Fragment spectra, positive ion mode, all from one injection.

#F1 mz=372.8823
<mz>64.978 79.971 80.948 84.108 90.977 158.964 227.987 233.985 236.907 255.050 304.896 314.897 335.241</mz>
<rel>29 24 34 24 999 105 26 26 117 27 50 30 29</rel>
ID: Likely inorganic or metal-containing ion. Estimated probability 0.80. RT = 5.4 min

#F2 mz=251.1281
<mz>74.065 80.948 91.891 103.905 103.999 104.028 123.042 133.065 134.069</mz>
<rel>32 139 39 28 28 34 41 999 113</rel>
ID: Ion C14H19O4+, likely [M+H]+ of C14H18O4; structure open. Estimated probability 0.89. RT = 5.4 min.
Peaks:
133.065 = C9H9O+
Candidates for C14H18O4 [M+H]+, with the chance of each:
Cinoxate, CCOCCOC(=O)C=Cc1ccc(OC)cc1 0.49
something else 0.51

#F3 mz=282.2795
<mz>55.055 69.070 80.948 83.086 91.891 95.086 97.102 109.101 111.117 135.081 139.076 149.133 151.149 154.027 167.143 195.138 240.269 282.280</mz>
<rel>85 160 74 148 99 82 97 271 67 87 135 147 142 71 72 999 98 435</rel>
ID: Best ion formula, uncertain: C18H36NO+. RT = 5.2 min

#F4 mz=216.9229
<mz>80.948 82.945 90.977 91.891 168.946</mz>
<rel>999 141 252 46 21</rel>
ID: Reads as salt cluster ion (C2O2ClF3Na3+). Estimated probability 0.97. RT = 5.3 min

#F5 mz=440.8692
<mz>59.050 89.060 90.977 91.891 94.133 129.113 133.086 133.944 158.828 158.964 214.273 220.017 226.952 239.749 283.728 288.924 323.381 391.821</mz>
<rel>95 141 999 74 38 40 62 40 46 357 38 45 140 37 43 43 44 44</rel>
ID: Likely inorganic or metal-containing ion. This scan alone may not settle the call. Estimated probability 0.78. RT = 5.4 min

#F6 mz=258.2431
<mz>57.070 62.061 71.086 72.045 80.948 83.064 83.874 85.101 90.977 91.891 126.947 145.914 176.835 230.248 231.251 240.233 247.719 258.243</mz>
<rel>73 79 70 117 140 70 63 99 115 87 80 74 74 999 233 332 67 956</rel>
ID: Composition C15H32NO2+; not identified further. This scan alone may not settle the call. Estimated probability 0.95. RT = 5.4 min.
Peaks:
57.070 = C4H9+
62.061 = C2H8NO+
71.086 = C5H11+
72.045 = C3H6NO+
85.101 = C6H13+
230.248 = C14H32NO+ (loss of CO)
240.233 = C15H30NO+ (loss of H2O)
258.243 = C15H32NO2+ precursor

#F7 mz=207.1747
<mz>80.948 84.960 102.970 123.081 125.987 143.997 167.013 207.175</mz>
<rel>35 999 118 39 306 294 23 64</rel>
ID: Composition C14H23O+; not identified further. This scan alone may not settle the call. Much of the strong signal is not assigned to this ion. RT = 5.5 min

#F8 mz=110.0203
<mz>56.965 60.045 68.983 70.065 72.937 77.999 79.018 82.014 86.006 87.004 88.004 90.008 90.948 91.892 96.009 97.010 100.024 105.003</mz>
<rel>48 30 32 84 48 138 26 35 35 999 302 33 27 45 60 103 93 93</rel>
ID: Reads as magnesium adduct ion (MgC2H4N3O+). Estimated probability 0.91. RT = 5.5 min

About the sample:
Species: Homo sapiens
Mass spectrometer: Q Exactive
Material: serum
Project: U19 T1000 Serum Untargeted Metabolomics
